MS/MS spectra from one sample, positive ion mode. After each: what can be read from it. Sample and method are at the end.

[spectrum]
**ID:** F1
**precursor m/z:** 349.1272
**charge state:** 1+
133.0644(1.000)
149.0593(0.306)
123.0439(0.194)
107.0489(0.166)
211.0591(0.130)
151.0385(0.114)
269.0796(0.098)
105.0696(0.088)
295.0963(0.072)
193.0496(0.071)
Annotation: Candidate ion formulas, none certain: C18H21O7+ (score 0.71, explains 91%). If C18H21O7+: main product ions: 295.0963 C18H15O4+, 269.0796 C16H13O4+, 211.0591 C10H11O5+, 193.0496 C10H9O4+, 151.0385 C8H7O3+, 149.0593 C9H9O2+, 133.0644 C9H9O+, 123.0439 C7H7O2+, 107.0489 C7H7O+, 105.0696 C8H9+. tR 3.9 min.

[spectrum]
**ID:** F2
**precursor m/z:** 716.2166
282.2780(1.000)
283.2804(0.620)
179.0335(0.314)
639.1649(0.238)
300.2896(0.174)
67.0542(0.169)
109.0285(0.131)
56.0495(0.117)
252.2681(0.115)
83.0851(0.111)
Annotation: Ion formula C34H38NO16+; adduct and structure open. This scan alone may not settle the call. tR 6.8 min.

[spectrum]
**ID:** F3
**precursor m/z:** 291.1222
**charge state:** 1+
255.1006(1.000) (C16H15O3+)
227.0698(0.486) (C14H11O3+)
133.0645(0.457) (C9H9O+)
123.0437(0.194) (C7H7O2+)
107.0488(0.136) (C7H7O+)
145.0642(0.102) (C10H9O+)
137.0595(0.101) (C8H9O2+)
240.0777(0.099)
147.0434(0.095) (C9H7O2+)
237.0904(0.089) (C16H13O2+)
Annotation: Ion formula probably C16H19O5+. (p = 0.67). tR 3.5 min.

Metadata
Source: Mus musculus
Acquired on: Q Exactive
Project: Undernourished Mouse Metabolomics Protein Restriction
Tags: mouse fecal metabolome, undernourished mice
